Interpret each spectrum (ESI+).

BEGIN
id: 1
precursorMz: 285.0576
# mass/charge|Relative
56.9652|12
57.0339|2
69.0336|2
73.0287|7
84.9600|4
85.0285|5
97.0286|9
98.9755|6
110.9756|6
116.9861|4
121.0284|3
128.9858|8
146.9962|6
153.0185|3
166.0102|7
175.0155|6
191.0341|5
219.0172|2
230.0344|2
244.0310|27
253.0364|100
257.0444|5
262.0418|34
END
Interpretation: Reads as metal adduct ion. Retention time: 13.8 min.

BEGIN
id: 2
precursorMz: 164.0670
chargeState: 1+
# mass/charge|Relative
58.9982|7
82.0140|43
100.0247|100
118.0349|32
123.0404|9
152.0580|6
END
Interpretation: Probably not a sample metabolite as such: magnesium adduct ion, MgC6H10N3O+. Retention time: 16.2 min.

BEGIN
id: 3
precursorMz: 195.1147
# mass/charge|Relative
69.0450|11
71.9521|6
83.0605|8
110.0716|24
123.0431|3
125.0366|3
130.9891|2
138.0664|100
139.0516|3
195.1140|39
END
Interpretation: Ion formula probably C8H20O3P+. This spectrum alone may not be enough to confirm it. Retention time: 16.2 min.

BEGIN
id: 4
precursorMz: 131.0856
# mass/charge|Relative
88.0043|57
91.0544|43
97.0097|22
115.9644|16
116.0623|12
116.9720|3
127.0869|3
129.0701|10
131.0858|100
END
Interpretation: Ion formula probably C10H11+. Retention time: 16.8 min.

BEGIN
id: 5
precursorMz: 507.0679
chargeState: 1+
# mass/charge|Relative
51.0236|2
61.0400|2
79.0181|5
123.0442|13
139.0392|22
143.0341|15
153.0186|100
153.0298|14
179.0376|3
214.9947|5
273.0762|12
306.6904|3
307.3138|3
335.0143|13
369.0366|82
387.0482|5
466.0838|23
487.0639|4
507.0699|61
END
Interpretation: Fragments with one fitting formula: 153.0298 C6H5N2O3+, 143.0341 C6H7O4+, 139.0392 C7H7O3+, 123.0442 C7H7O2+, 79.0181 C5H3O+. Retention time: 12.3 min.

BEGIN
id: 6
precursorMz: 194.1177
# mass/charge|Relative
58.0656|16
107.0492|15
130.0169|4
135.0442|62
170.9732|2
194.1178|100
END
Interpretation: C11H16NO2+; most likely C11H16NO2 as [M]+. No structure assigned. Retention time: 12.1 min.
Structure candidates for C11H16NO2 [M]+, most likely first: (4-carboxyphenyl)methyl-trimethylazanium, C[N+](C)(C)Cc1ccc(C(=O)O)cc1 (52%); (3-carboxyphenyl)methyl-trimethylazanium, C[N+](C)(C)Cc1cccc(C(=O)O)c1 (6%); none of these (42%)
Fragment ions: 194.1178 C11H16NO2+ (precursor); 135.0442 C8H7O2+ (C3H9N lost); 107.0492 C7H7O+ (C4H9NO lost); 58.0656 C3H8N+

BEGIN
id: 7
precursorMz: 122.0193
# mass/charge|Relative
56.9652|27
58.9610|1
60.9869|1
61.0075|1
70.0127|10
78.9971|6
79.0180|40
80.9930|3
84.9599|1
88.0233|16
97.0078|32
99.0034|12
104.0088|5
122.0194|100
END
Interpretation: Neutral losses: H2O to 104.0088. Retention time: 11.5 min.

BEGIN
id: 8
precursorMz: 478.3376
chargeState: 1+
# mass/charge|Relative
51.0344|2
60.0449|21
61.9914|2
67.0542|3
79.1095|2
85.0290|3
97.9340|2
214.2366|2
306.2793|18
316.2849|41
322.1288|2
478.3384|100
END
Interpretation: Ion formula probably C24H48NO8+. Retention time: 16.3 min.
Fragment ions: 478.3384 C24H48NO8+ (precursor); 316.2849 C18H38NO3+; 85.0290 C4H5O2+; 67.0542 C5H7+; 60.0449 C2H6NO+

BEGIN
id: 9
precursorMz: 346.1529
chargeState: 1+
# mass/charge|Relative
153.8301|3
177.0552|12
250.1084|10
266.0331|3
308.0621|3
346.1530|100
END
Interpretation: Likely neoechinulin A, C=CC(C)(C)c1[nH]c2ccccc2c1C=C1NC(=O)C(C)NC1=O (C19H21N3O2, [M+Na]+). This ion alone may not settle the call. Retention time: 16.1 min.
Fragment ions: 346.1530 C19H21N3NaO2+ (precursor); 250.1084 C14H15N2NaO+•; 177.0552 C11H8NNa+•

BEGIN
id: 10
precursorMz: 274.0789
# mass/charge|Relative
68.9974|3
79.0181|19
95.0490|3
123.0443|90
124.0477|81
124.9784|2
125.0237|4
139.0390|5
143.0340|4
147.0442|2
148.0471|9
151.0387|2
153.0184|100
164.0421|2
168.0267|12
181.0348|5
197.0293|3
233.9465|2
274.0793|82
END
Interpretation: Ion formula probably C15H13O5+. What was isolated is the M+1 isotope of that ion. Retention time: 12.6 min.

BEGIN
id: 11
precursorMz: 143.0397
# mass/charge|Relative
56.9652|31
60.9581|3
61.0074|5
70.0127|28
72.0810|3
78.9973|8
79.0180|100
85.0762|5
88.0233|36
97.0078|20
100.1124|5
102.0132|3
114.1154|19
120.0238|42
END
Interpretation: Unassigned. Retention time: 12.2 min.

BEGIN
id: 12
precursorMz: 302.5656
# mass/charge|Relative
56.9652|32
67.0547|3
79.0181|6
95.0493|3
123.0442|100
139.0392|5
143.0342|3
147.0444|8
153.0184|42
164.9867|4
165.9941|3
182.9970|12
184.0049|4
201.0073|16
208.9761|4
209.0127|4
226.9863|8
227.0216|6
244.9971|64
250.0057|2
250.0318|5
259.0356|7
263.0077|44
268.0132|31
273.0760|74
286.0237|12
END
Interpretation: Fragments with one fitting formula: 79.0181 C5H3O+. Retention time: 12.3 min.

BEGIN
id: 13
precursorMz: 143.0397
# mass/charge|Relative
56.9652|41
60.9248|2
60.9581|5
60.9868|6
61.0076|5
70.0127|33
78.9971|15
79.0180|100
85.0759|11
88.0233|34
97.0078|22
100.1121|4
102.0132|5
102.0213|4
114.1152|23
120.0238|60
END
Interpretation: No confident match or formula. Retention time: 11.6 min.

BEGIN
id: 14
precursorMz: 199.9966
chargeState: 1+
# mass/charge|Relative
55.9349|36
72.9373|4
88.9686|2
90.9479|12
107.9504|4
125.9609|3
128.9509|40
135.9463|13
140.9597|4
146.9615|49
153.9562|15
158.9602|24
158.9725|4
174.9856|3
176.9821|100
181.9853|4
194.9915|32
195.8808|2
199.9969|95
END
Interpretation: Reads as inorganic or metal-containing ion. Retention time: 11.0 min.

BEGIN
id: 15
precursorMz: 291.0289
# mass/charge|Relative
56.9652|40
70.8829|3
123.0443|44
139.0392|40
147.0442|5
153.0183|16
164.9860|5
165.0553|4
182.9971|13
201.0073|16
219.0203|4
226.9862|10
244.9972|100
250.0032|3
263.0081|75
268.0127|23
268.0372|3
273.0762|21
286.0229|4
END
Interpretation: Fragments with one fitting formula: 139.0392 C7H7O3+, 123.0443 C7H7O2+. Retention time: 12.3 min.

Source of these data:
Species: Camellia sinensis
Mass spectrometer: Thermo Q-Exactive Focus
Study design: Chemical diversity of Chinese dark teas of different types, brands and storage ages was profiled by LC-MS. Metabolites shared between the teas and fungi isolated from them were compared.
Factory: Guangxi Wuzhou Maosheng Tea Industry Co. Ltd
Time: 4 years storage
Treatment: Liubao tea
Material: dark tea leaves
Title: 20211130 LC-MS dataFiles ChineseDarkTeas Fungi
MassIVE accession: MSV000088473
